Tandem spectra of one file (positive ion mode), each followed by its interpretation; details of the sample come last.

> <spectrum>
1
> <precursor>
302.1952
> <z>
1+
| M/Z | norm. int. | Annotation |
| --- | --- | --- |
| 62.060 | 70 | C2H8NO+ |
| 81.070 | 64 | C6H9+ |
| 84.081 | 30 |  |
| 86.097 | 21 |  |
| 95.085 | 10 |  |
| 102.091 | 1000 | C5H12NO+ |
| 103.095 | 17 |  |
| 123.117 | 278 | C9H15+ |
| 128.107 | 36 |  |
| 184.170 | 18 |  |
| 185.165 | 12 |  |
| 302.196 | 557 | C15H28NO5+ precursor |
-> [M+H]+ of C15H27NO5; best candidate, uncertain: CC1(C)CC(OC(=O)CCC(=O)O)CC(C)(C)N1CCO. Retention time: 46 s.
Chance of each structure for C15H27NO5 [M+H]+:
CC1(C)CC(OC(=O)CCC(=O)O)CC(C)(C)N1CCO, p=0.66
CC1(C)CC(O)CC(C)(C)N1CCOC(=O)CCC(=O)O, p=0.05
CCON1C(C)(C)CC(OC(=O)CCC(=O)O)CC1(C)C, p=0.04
CC(O)N1C(C)(C)CC(OC(=O)CCC(=O)O)CC1(C)C, p=0.03
other, p=0.22

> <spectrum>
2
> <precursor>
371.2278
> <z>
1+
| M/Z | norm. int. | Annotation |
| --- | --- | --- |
| 73.065 | 13 |  |
| 80.948 | 57 |  |
| 86.097 | 19 |  |
| 87.044 | 40 | C4H7O2+ |
| 89.060 | 1000 | C4H9O2+ from *CCOCCO |
| 90.063 | 19 |  |
| 104.107 | 95 |  |
| 105.110 | 13 |  |
| 107.070 | 20 |  |
| 131.070 | 11 |  |
| 133.086 | 524 |  |
| 134.089 | 14 |  |
| 164.920 | 13 |  |
| 177.112 | 118 | C8H17O4+ from *CCOCCOCCOCCO |
| 184.073 | 84 |  |
| 210.050 | 14 |  |
| 327.202 | 22 |  |
| 371.228 | 30 | C16H35O9+ precursor |
-> Likely Octaethylene glycol, OCCOCCOCCOCCOCCOCCOCCOCCO (C16H34O9, [M+H]+). Retention time: 29 s.
Chance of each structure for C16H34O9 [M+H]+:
Octaethylene glycol, OCCOCCOCCOCCOCCOCCOCCOCCO, p=0.72
other, p=0.28

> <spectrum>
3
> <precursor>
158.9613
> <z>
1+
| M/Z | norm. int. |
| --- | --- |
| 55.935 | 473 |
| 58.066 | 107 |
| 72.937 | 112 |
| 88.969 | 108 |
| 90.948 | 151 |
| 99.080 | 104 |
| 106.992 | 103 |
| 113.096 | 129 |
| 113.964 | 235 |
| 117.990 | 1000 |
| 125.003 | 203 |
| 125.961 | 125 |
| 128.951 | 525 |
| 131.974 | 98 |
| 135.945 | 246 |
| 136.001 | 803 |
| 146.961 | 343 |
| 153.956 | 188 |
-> Reads as inorganic or metal-containing ion. Retention time: 43 s.

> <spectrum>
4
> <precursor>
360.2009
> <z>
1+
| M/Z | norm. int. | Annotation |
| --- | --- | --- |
| 62.060 | 67 | C2H8NO+ |
| 72.081 | 234 | C4H10N+ |
| 80.948 | 97 |  |
| 81.070 | 73 | C6H9+ |
| 84.081 | 72 | C5H10N+ |
| 86.096 | 127 | C5H12N+ |
| 102.091 | 1000 | C5H12NO+ |
| 105.070 | 46 | C8H9+ |
| 122.096 | 19 |  |
| 123.117 | 233 | C9H15+ |
| 129.102 | 18 |  |
| 143.118 | 20 |  |
| 148.061 | 28 |  |
| 199.180 | 18 |  |
| 203.054 | 40 | C8H11O6+ |
| 220.081 | 34 |  |
| 260.112 | 148 | C11H18NO6+ |
| 360.202 | 627 | C17H30NO7+ precursor |
-> Ion C17H30NO7+, likely [M+H]+ of C17H29NO7; structure open. This scan alone may not settle the call. Retention time: 53 s.
Chance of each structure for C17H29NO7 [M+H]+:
CC1(C)CC(OC(=O)CC(CC(=O)O)C(=O)O)CC(C)(C)N1CCO (in silico), p=0.11
other, p=0.89

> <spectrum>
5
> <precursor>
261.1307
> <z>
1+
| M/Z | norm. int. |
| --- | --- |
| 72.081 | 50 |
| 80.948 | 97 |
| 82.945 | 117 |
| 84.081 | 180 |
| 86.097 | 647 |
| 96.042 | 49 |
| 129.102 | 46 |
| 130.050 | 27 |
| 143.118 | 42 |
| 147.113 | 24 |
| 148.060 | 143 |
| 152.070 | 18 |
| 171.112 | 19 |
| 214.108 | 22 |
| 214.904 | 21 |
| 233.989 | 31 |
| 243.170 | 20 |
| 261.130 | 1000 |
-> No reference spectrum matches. Candidate ion formulas, none certain: C8H17N6O4+, score 0.17. By mass alone: 143.118 C7H15N2O+, 129.102 C6H13N2O+, 86.097 C5H12N+, 84.081 C5H10N+, 72.081 C4H10N+. Retention time: 24 s.

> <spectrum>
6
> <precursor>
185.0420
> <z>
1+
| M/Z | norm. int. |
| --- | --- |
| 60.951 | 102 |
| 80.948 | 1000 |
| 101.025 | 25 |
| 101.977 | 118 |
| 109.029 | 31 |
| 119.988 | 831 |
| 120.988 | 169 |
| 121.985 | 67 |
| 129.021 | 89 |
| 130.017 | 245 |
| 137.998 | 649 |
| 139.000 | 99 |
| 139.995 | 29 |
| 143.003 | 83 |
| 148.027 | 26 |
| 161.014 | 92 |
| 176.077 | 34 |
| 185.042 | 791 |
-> Tentative composition C6H10NaO5+. This scan alone may not settle the call. Much of the strong signal is not assigned to this ion. Retention time: 16 s.

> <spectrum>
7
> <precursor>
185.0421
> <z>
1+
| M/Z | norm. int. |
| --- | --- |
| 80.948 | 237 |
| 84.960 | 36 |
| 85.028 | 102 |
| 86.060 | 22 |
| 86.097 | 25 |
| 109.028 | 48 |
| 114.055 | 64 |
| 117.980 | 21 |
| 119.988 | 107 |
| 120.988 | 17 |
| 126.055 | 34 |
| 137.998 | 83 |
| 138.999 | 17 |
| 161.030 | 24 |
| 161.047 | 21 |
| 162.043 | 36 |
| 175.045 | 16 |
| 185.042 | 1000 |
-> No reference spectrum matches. No formula scored well. By mass alone: 85.028 C4H5O2+. Retention time: 27 s.

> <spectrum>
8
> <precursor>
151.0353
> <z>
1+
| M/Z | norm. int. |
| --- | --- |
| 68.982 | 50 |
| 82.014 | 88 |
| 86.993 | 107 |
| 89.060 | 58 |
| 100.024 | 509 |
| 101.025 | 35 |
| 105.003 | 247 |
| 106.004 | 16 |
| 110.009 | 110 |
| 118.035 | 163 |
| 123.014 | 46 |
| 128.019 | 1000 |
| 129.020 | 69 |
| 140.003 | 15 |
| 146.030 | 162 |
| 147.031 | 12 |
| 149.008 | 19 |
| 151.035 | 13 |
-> Reads as magnesium adduct ion (MgC5H7N2O2+). Retention time: 28 s.

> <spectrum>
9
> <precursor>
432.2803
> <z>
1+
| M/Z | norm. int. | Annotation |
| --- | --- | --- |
| 72.081 | 39 |  |
| 80.948 | 43 |  |
| 82.945 | 15 |  |
| 86.096 | 60 |  |
| 87.044 | 48 | C4H7O2+ |
| 89.060 | 1000 | C4H9O2+ from *CCOCCO |
| 104.107 | 18 |  |
| 107.070 | 14 |  |
| 133.086 | 650 |  |
| 164.921 | 39 |  |
| 177.112 | 161 | C8H17O4+ from *CCOCCOCCOCCO |
| 221.139 | 16 |  |
| 283.176 | 14 |  |
| 327.201 | 13 |  |
| 415.255 | 133 | C18H39O10+ (loss of NH3) |
-> Likely Nonaethylene glycol, OCCOCCOCCOCCOCCOCCOCCOCCOCCO (C18H38O10, [M+NH4]+). Retention time: 44 s.
Chance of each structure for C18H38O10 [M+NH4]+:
Nonaethylene glycol, OCCOCCOCCOCCOCCOCCOCCOCCOCCO, p=0.87
other, p=0.13

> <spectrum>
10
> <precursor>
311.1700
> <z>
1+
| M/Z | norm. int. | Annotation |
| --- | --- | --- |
| 70.066 | 21 |  |
| 72.081 | 17 |  |
| 73.029 | 767 | C3H5O2+ |
| 73.065 | 15 |  |
| 80.948 | 120 |  |
| 82.945 | 37 |  |
| 86.097 | 15 |  |
| 87.044 | 41 | C4H7O2+ |
| 89.060 | 1000 | C4H9O2+ |
| 90.063 | 17 |  |
| 107.071 | 36 |  |
| 133.086 | 394 |  |
| 164.921 | 50 |  |
| 177.112 | 73 | C8H17O4+ |
| 239.151 | 40 |  |
| 259.930 | 15 |  |
| 283.174 | 82 | C12H27O7+ (loss of CO) |
| 311.169 | 14 | C13H27O8+ precursor |
-> Tentatively O=COCCOCCOCCOCCOCCOCCO or a related isomer (C13H26O8, [M+H]+). Retention time: 45 s.
Chance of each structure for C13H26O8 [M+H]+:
O=COCCOCCOCCOCCOCCOCCO, p=0.40
other, p=0.60

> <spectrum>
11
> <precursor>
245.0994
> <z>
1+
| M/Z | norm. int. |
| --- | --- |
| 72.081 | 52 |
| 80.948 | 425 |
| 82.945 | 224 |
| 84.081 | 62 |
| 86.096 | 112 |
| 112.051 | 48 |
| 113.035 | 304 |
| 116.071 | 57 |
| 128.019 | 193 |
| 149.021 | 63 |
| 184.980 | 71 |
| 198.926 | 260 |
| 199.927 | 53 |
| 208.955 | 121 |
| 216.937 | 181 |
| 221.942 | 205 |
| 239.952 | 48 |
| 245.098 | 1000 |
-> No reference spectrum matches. No formula scored well. By mass alone: 116.071 C5H10NO2+, 113.035 C4H5N2O2+, 112.051 C4H6N3O+, 86.096 C5H12N+, 84.081 C5H10N+, 72.081 C4H10N+. Retention time: 22 s.

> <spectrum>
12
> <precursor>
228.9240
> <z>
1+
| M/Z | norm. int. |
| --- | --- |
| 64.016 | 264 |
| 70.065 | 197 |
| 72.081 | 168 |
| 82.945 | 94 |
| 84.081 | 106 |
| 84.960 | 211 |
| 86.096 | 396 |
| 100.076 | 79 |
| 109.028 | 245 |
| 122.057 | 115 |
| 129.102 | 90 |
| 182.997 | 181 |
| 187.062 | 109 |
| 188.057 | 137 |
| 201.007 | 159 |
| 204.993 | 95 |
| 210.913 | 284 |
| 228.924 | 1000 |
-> Reads as inorganic or metal-containing ion. This scan alone may not settle the call. Retention time: 32 s.

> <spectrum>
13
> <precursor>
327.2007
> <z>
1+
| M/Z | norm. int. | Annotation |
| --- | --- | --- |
| 73.029 | 16 |  |
| 73.065 | 10 |  |
| 80.948 | 50 |  |
| 87.044 | 37 |  |
| 89.060 | 1000 | C4H9O2+ from *CCOCCO |
| 90.063 | 25 |  |
| 107.070 | 26 |  |
| 133.086 | 573 |  |
| 134.089 | 15 |  |
| 164.921 | 20 |  |
| 177.112 | 103 | C8H17O4+ from *CCOCCOCCOCCO |
| 221.139 | 12 |  |
| 239.149 | 20 |  |
| 283.175 | 50 | C12H27O7+ (loss of C2H4O) |
| 327.201 | 48 | C14H31O8+ precursor |
-> Likely heptaethylene glycol, OCCOCCOCCOCCOCCOCCOCCO (C14H30O8, [M+H]+). Class: Organooxygen compounds. Retention time: 50 s.
Chance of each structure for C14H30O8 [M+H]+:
heptaethylene glycol, OCCOCCOCCOCCOCCOCCOCCO, p=0.73
other, p=0.27

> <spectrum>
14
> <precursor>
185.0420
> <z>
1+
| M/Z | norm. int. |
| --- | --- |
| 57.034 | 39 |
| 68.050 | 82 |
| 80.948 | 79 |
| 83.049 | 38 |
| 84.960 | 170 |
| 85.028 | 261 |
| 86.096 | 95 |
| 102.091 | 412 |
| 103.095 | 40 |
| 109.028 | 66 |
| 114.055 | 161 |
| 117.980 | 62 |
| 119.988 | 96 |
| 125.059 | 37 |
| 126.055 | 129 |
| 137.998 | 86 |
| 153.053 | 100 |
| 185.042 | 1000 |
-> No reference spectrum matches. No formula scored well. By mass alone: 85.028 C4H5O2+, 83.049 C5H7O+, 57.034 C3H5O+. Retention time: 38 s.

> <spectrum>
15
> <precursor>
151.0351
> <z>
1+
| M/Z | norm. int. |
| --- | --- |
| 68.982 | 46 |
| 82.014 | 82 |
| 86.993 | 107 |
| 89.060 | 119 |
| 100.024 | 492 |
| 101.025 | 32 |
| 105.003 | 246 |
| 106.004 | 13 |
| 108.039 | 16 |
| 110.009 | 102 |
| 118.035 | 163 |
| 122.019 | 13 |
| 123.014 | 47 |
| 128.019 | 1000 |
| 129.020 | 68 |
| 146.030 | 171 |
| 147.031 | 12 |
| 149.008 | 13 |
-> Reads as magnesium adduct ion (MgC5H7N2O2+). Retention time: 39 s.

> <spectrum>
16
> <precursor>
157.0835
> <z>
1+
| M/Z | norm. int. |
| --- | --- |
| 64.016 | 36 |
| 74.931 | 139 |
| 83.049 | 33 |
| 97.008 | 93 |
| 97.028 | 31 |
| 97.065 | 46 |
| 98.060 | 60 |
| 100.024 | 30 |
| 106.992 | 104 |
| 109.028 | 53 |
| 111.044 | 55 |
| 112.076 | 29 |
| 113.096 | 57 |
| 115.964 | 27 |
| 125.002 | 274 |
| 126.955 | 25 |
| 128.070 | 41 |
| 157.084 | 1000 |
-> Tentative composition C6H14NaO3+. Retention time: 45 s.

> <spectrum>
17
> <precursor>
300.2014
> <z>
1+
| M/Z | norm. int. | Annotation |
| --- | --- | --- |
| 64.016 | 57 |  |
| 70.065 | 141 |  |
| 80.948 | 190 |  |
| 86.096 | 127 |  |
| 87.044 | 376 | C4H7O2+ |
| 89.060 | 1000 | C4H9O2+ from *CCOCCO |
| 99.987 | 99 |  |
| 116.070 | 110 |  |
| 117.998 | 70 |  |
| 131.070 | 82 | C6H11O3+ |
| 133.086 | 509 |  |
| 164.921 | 53 |  |
| 177.112 | 137 |  |
| 180.894 | 67 |  |
| 187.108 | 155 |  |
| 219.122 | 109 | C10H19O5+ (loss of C2H11NO2) |
| 239.149 | 132 | C10H23O6+ from *OCCOCCOCCOCCOCCO |
| 283.174 | 266 | C12H27O7+ (loss of NH3) |
-> Likely Hexaethylene glycol, OCCOCCOCCOCCOCCOCCO (C12H26O7, [M+NH4]+). Retention time: 53 s.
Chance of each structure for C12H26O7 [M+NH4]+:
Hexaethylene glycol, OCCOCCOCCOCCOCCOCCO, p=0.77
other, p=0.23

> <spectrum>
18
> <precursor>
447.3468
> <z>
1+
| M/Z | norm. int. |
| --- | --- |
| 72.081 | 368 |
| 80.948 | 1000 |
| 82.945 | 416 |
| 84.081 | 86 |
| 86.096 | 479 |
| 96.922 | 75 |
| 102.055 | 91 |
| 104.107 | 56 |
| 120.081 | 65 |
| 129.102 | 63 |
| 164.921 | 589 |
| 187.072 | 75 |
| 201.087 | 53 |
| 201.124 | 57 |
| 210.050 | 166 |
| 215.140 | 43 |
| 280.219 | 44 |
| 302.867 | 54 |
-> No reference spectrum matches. No formula scored well. By mass alone: 129.102 C6H13N2O+, 120.081 C8H10N+, 104.107 C5H14NO+, 102.055 C4H8NO2+, 86.096 C5H12N+, 84.081 C5H10N+, 72.081 C4H10N+. Retention time: 30 s.

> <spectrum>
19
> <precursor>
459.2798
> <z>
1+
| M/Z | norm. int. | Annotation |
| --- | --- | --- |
| 70.065 | 21 |  |
| 72.081 | 18 |  |
| 73.029 | 25 |  |
| 73.065 | 16 |  |
| 80.948 | 19 |  |
| 86.097 | 23 |  |
| 87.044 | 71 | C4H7O2+ |
| 89.060 | 1000 | C4H9O2+ |
| 90.063 | 18 |  |
| 107.070 | 18 |  |
| 131.071 | 19 |  |
| 133.086 | 536 |  |
| 164.920 | 29 |  |
| 177.112 | 115 | C8H17O4+ |
| 415.253 | 19 |  |
| 447.348 | 32 |  |
-> [M+H]+ of C20H42O11; best candidate, uncertain: decaethylene glycol, OCCOCCOCCOCCOCCOCCOCCOCCOCCOCCO. Retention time: 38 s.
Chance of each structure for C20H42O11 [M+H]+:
decaethylene glycol, OCCOCCOCCOCCOCCOCCOCCOCCOCCOCCO, p=0.67
other, p=0.33

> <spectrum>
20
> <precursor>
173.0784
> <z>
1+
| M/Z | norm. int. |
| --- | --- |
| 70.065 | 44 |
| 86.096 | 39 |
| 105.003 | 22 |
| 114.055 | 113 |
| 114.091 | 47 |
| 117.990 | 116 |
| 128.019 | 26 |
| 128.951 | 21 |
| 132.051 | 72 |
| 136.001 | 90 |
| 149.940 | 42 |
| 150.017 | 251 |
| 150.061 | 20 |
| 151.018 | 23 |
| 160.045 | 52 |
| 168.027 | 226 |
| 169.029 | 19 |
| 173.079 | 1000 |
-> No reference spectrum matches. No formula scored well. By mass alone: 114.055 C5H8NO2+, 70.065 C4H8N+. Retention time: 21 s.

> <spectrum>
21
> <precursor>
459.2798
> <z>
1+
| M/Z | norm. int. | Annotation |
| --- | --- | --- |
| 70.065 | 16 |  |
| 73.029 | 24 |  |
| 80.948 | 21 |  |
| 86.097 | 16 |  |
| 87.044 | 75 | C4H7O2+ |
| 89.060 | 1000 | C4H9O2+ |
| 131.070 | 24 |  |
| 133.086 | 535 |  |
| 134.089 | 21 |  |
| 177.112 | 109 | C8H17O4+ |
| 415.252 | 16 |  |
| 447.346 | 26 |  |
-> [M+H]+ of C20H42O11; best candidate, uncertain: decaethylene glycol, OCCOCCOCCOCCOCCOCCOCCOCCOCCOCCO. Class: Organooxygen compounds. Retention time: 49 s.
Chance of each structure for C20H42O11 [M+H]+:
decaethylene glycol, OCCOCCOCCOCCOCCOCCOCCOCCOCCOCCO, p=0.67
other, p=0.33

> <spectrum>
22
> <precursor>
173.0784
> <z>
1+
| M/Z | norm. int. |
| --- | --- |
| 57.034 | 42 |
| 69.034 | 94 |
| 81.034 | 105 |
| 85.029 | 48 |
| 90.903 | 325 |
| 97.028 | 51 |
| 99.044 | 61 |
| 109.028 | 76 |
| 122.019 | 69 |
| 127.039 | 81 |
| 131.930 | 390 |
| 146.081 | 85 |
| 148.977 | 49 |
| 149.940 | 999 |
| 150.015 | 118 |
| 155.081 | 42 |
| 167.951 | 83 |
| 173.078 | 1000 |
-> Tentative composition C6H14NaO4+. Much of the strong signal is not assigned to this ion. Retention time: 43 s.

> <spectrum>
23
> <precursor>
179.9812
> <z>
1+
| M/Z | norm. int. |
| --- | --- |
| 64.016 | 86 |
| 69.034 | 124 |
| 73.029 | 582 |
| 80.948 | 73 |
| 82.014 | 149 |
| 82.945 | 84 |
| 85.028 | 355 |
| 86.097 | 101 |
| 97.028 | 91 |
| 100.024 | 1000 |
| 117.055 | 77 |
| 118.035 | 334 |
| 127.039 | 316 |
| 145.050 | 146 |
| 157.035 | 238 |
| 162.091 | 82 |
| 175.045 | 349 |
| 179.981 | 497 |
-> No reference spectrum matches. No formula scored well. Neutral losses: SO3 to 100.024. Retention time: 28 s.

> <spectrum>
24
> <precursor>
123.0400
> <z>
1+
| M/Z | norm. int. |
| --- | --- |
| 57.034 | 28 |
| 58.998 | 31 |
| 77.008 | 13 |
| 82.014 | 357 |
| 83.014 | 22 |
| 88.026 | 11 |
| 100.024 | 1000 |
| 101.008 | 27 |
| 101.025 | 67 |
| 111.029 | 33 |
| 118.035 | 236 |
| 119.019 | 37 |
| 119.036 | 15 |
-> Reads as magnesium adduct ion (MgC4H7N2O+). Retention time: 13 s.

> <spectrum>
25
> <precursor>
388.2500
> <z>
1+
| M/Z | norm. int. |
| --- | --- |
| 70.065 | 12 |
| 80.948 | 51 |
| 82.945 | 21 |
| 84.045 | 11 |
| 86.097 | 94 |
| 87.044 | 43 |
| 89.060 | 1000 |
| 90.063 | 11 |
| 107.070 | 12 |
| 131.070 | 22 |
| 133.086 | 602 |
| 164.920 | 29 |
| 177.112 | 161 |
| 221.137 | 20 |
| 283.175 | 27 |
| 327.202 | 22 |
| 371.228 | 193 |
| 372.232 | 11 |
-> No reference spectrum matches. Candidate ion formulas, none certain: C20H38NO4S+, score 0.11. By mass alone: 89.060 C4H9O2+, 86.097 C5H12N+. Retention time: 43 s.

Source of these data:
Source given for the study: environmental samples
Mass spectrometer: Q Exactive
Study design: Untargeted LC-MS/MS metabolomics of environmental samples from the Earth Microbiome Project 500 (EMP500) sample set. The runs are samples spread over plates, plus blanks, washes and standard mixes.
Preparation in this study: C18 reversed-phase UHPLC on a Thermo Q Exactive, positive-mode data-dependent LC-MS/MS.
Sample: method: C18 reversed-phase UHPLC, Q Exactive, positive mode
Title: EMP 500 Metabolomics
Keywords: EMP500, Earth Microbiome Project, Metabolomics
